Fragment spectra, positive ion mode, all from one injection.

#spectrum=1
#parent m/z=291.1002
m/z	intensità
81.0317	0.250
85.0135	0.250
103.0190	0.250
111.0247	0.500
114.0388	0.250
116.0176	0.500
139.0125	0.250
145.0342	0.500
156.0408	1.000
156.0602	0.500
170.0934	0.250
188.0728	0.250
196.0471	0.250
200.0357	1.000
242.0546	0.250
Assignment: Best ion formula, uncertain: C19H15O3+. May be an in-source fragment. Much of the strong signal is not assigned to this ion. Eluted at 197 s.

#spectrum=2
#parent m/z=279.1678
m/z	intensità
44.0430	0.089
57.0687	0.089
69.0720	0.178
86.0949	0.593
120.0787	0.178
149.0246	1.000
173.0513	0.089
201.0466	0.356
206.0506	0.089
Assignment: Ion C15H23N2O3+, likely [M+H]+ of C15H22N2O3; structure open. Eluted at 198 s.

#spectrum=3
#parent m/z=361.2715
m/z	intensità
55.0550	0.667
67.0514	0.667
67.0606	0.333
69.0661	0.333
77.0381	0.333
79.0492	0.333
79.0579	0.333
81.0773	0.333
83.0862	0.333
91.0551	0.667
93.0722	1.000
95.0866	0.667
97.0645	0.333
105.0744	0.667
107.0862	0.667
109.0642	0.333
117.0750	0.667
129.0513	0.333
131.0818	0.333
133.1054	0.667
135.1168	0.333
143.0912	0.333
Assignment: Composition C21H38NaO3+; not identified further. Another ion of the same compound would help confirm this. Much of the strong signal is not assigned to this ion. Eluted at 196 s.

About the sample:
Organism: Homo sapiens
Mass spectrometer: ABI Sciex 6600 TripleTOF
This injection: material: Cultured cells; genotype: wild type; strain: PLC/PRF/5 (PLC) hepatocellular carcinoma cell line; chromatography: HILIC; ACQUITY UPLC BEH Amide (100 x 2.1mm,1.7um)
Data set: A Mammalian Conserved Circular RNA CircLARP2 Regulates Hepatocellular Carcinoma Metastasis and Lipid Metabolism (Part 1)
